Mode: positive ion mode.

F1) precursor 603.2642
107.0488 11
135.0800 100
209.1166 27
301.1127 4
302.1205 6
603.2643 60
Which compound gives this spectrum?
Tentative formulas, best first: C28H43O14+, score 0.73. Top candidate: [M+H]+ of C28H42O14. Assuming C28H43O14+: main product ions: 209.1166 C12H17O3+, 135.0800 C9H11O+, 107.0488 C7H7O+. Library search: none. Eluted at 257 s.

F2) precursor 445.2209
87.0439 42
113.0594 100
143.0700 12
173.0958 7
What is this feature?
Likely formula C25H32O7 ([M+H]+, ion C25H33O7+). Likely class: Benzene and substituted derivatives. Estimated probability 0.85. Eluted at 258 s.
Ranked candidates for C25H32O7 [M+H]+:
C=C(C)C(=O)OCC(O)COc1ccc(C(C)(C)c2ccc(OCC(O)CO)cc2)cc1 (in silico) (10%)
none of these (90%)

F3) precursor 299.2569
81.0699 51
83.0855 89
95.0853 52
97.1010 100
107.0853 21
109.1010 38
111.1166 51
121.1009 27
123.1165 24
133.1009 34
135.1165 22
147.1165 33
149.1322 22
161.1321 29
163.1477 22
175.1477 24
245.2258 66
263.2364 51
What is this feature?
Losses from the precursor: 2 H2O to 263.2364, 3 H2O to 245.2258. Peaks explained: 245.2258 C18H29+, 97.1010 C7H13+, 83.0855 C6H11+. Likely formula C18H34O3 ([M+H]+, ion C18H35O3+). Estimated probability 0.79. Eluted at 259 s.
Ranked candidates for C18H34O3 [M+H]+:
FA 18:1+1O, CCCCCCCCC1OC1CCCCCCCC(=O)O (31%)
10-Oxooctadecanoic acid, CCCCCCCCC(=O)CCCCCCCCC(=O)O (5%)
12-Oxooctadecanoic acid, CCCCCCC(=O)CCCCCCCCCCC(=O)O (4%)
none of these (60%)

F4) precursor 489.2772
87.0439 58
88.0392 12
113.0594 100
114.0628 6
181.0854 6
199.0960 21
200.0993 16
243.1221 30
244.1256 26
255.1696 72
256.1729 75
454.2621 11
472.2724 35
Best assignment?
Low-mass fragments fit 113.0594 C6H9O2+, 88.0392 C3H6NO2+, 87.0439 C4H7O2+. No confident formula. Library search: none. Eluted at 260 s.

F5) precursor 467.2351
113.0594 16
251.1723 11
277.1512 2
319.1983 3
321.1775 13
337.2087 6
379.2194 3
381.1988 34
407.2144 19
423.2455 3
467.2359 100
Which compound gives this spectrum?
Losses from the precursor: C2H4O2 to 407.2144, C6H10O4 to 321.1775. Assigned ions: 407.2144 C19H32N2NaO6+, 381.1988 C17H30N2NaO6+. Likely formula C21H36N2O8 ([M+Na]+, ion C21H36N2NaO8+). Likely class: Carboxylic acids and derivatives. Estimated probability 0.84. Eluted at 261 s.

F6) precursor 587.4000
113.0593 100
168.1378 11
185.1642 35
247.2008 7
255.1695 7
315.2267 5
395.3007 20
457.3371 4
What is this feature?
Fragments: 185.1642 C10H21N2O+, 168.1378 C10H18NO+, 113.0593 C6H9O2+. Likely formula C29H54N4O8 ([M+H]+, ion C29H55N4O8+). Likely class: Carboxylic acids and derivatives. Estimated probability 0.89. Eluted at 261 s.

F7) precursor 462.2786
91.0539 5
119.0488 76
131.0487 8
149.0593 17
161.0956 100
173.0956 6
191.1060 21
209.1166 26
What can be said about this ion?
Likely formula C21H36N2O8 ([M+NH4]+, ion C21H40N3O8+). Likely class: Carboxylic acids and derivatives. Another ion of the same compound would help confirm this. Estimated probability 0.76. Eluted at 263 s.

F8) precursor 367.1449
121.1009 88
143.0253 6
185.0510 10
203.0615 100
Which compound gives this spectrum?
Low-mass fragments fit 121.1009 C9H13+. Tentative formulas, best first: C21H20FN2O3+, score 0.34. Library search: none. Eluted at 266 s.

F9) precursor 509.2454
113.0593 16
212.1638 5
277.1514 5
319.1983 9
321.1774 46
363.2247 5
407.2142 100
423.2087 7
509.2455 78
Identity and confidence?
Fragment formulas: 423.2087 C19H32N2NaO7+, 407.2142 C19H32N2NaO6+, 363.2247 C18H32N2NaO4+, 321.1774 C15H26N2NaO4+, 319.1983 C16H28N2NaO3+, 113.0593 C6H9O2+. Likely formula C23H38N2O9 ([M+Na]+, ion C23H38N2NaO9+). Likely class: Carboxylic acids and derivatives. Estimated probability 0.80. Eluted at 266 s.

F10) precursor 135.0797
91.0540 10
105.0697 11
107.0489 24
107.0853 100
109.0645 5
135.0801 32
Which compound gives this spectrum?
Losses from the precursor: CO to 107.0853, C2H4 to 107.0489, CH2O to 105.0697. Main product ions: 107.0853 C8H11+, 107.0489 C7H7O+. Likely formula C9H10O ([M+H]+, ion C9H11O+). Likely class: Benzene and substituted derivatives. Estimated probability 0.87. Eluted at 268 s.
Ranked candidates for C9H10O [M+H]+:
3,4-Dimethylbenzaldehyde, Cc1ccc(C=O)cc1C (15%)
2,4-Dimethylbenzaldehyde, Cc1ccc(C=O)c(C)c1 (7%)
3,5-Dimethylbenzaldehyde, Cc1cc(C)cc(C=O)c1 (4%)
none of these (74%)

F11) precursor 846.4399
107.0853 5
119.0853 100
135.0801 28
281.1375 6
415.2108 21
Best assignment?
[2M+NH4]+ of C24H30O6; a weak lead is Dimethyldibenzylidene sorbitol, Cc1ccc(C2OC3COC(c4ccc(C)c(C)c4)OC3C(C(O)CO)O2)cc1C or something close to it. Another ion of the same compound would help confirm this. Estimated probability 0.52. Eluted at 269 s.

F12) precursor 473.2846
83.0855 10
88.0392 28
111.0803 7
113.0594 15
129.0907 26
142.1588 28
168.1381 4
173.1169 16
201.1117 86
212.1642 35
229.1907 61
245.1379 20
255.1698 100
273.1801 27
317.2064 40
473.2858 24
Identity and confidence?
Fragment formulas: 255.1698 C13H23N2O3+, 201.1117 C10H17O4+. Best ion formula, uncertain: C23H41N2O8+. Estimated probability 0.51. Eluted at 270 s.

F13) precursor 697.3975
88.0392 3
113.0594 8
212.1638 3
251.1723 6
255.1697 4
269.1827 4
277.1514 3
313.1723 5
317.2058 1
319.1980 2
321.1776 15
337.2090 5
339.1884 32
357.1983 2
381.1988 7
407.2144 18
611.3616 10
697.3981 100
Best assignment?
Fragments: 339.1884 C15H28N2NaO5+, 337.2090 C16H30N2NaO4+, 251.1723 C12H24N2NaO2+, 113.0594 C6H9O2+. Best ion formula, uncertain: C32H58N4NaO11+. Estimated probability 0.53. Eluted at 270 s.

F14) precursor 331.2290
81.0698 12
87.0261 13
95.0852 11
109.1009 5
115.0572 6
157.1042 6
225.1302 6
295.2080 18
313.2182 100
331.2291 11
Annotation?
Losses from the precursor: H2O to 313.2182, 2 H2O to 295.2080. Fragments: 313.2182 C18H33O2S+, 295.2080 C18H31OS+, 87.0261 C4H7S+, 81.0698 C6H9+. Likely formula C18H34O3S ([M+H]+, ion C18H35O3S+). Estimated probability 0.81. Eluted at 273 s.
Ranked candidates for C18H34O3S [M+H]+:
O=C(O)CCCCCCCC1CCC(CCCCCCO)S1 (in silico) (7%)
8-[3-[(2R)-2-hydroxyoctyl]thiiran-2-yl]octanoic acid, CCCCCCC(O)CC1SC1CCCCCCCC(=O)O (4%)
none of these (89%)

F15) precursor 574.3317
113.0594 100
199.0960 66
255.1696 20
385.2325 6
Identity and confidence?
Tentative formulas, best first: C27H48N3O10+, score 0.69. Top candidate: [M+H]+ of C27H47N3O10. Assuming C27H48N3O10+: peaks explained: 255.1696 C13H23N2O3+, 199.0960 C10H15O4+, 113.0594 C6H9O2+. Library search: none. Eluted at 273 s.

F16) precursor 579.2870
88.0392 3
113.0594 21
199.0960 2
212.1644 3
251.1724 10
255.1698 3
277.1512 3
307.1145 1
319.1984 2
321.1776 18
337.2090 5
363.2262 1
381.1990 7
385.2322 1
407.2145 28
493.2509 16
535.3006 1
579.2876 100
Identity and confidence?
Low-mass fragments fit 113.0594 C6H9O2+, 88.0392 C3H6NO2+. No confident formula. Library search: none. Eluted at 274 s.

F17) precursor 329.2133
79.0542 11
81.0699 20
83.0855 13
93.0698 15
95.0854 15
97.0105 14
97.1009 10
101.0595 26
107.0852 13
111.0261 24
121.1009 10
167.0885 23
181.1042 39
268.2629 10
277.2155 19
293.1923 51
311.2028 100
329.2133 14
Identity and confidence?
Losses from the precursor: H2O to 311.2028, 2 H2O to 293.1923. Fragments: 311.2028 C18H31O2S+, 293.1923 C18H29OS+. Best ion formula, uncertain: C18H33O3S+. Estimated probability 0.76. Eluted at 275 s.

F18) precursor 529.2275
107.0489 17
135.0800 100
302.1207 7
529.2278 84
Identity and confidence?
Tentative formulas, best first: C25H37O12+, score 0.80; C36H34O2P+, score 0.09. Top candidate: [M+H]+ of C25H36O12. Assuming C25H37O12+: assigned ions: 135.0800 C9H11O+, 107.0489 C7H7O+. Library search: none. Eluted at 277 s.

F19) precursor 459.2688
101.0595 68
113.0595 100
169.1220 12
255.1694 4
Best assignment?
Likely formula C22H38N2O8 ([M+H]+, ion C22H39N2O8+). Likely class: Carboxylic acids and derivatives. Estimated probability 0.84. Eluted at 278 s.

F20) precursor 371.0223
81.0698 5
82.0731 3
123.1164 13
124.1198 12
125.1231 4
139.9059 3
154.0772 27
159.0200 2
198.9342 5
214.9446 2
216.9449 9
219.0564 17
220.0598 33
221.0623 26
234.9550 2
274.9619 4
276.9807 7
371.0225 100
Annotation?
Likely inorganic or metal-containing ion. This scan alone may not settle the call. Estimated probability 0.78. Eluted at 279 s.

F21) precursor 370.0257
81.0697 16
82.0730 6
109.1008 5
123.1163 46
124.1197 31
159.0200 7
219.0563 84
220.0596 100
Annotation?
Low-mass fragments fit 123.1163 C9H15+, 81.0697 C6H9+. No confident formula. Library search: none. Eluted at 280 s.

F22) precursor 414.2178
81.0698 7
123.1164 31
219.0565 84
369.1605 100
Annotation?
Losses from the precursor: C2H7N to 369.1605. Low-mass fragments fit 123.1164 C9H15+, 81.0698 C6H9+. Tentative formulas, best first: C25H33ClNO2+, score 0.28. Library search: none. Eluted at 281 s.

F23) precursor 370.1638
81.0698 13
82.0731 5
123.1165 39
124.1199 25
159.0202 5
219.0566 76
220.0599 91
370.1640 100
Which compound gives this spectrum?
Best ion formula, uncertain: C21H24NO5+. Another ion of the same compound would help confirm this. Estimated probability 0.50. Eluted at 282 s.

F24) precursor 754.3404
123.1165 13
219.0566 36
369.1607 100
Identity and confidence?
Low-mass fragments fit 123.1165 C9H15+. Tentative formulas, best first: C33H57NO16P+, score 0.34. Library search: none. Eluted at 282 s.

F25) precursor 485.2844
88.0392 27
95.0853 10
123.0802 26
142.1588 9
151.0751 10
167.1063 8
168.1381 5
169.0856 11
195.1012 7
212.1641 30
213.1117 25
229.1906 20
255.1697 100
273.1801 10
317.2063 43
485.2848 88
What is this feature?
Main product ions: 317.2063 C15H29N2O5+, 255.1697 C13H23N2O3+. Best ion formula, uncertain: C24H41N2O8+. Estimated probability 0.65. Eluted at 283 s.

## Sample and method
Species: Homo sapiens
Instrument: Q Exactive
Study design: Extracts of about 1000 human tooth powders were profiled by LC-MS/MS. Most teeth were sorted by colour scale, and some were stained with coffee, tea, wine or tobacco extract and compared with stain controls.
Preparation in this study: Tooth powder extracted with methanol-water (1:1); internal standards sulfamethizole and sulfachloropyridazine; reverse phase C18 LC, ESI positive, Q Exactive.
Sample: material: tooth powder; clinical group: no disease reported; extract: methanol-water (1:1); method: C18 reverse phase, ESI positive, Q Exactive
Project: phase2 1000 teeth
Tags: Teeth, Stains
